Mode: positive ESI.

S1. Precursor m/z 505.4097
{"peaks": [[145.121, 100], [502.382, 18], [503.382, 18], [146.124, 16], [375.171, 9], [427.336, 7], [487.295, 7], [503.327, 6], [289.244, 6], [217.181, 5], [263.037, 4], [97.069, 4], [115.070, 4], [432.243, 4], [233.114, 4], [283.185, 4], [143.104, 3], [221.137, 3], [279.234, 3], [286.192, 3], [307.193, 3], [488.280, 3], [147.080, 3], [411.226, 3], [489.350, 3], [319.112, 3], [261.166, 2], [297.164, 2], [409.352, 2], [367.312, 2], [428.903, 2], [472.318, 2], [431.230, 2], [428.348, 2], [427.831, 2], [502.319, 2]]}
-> Tentative composition C28H57O7+. Likely class: Organooxygen compounds. Eluted at 417 s.
Annotated peaks: m/z 145.121 C8H17O2+; m/z 217.181 C12H25O3+

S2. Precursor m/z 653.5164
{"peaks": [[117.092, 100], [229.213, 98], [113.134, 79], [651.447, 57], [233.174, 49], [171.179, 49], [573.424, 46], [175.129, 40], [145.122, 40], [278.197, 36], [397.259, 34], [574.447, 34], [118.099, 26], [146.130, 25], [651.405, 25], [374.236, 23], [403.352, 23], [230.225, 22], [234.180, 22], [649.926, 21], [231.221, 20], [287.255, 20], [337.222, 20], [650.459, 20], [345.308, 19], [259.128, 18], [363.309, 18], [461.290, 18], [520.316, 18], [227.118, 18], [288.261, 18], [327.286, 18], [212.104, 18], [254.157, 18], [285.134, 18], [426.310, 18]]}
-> By mass alone: 118.099 C4H12N3O+, 117.092 C6H13O2+, 113.134 C8H17+. No formula scored well. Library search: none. Eluted at 482 s.

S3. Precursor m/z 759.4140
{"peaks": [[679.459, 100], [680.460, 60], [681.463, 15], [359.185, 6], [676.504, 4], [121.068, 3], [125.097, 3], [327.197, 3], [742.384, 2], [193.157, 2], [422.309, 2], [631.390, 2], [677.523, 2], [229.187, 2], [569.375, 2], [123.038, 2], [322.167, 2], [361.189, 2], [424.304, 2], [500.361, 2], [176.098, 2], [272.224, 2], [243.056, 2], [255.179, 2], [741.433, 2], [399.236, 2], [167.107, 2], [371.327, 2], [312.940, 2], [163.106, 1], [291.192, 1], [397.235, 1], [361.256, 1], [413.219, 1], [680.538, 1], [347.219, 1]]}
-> Tentative composition C33H68NaO15S+. This ion alone may not settle the call. Eluted at 347 s.
Annotated peaks: m/z 679.459 C33H68NaO12+

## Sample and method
Organism or sample type: Homo sapiens
MS platform: maXis
Preparation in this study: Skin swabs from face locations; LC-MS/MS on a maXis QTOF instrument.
Material: facial skin swab
Time: day 14, 0 hours after use
Treatment: Colgate facial cleanser
Data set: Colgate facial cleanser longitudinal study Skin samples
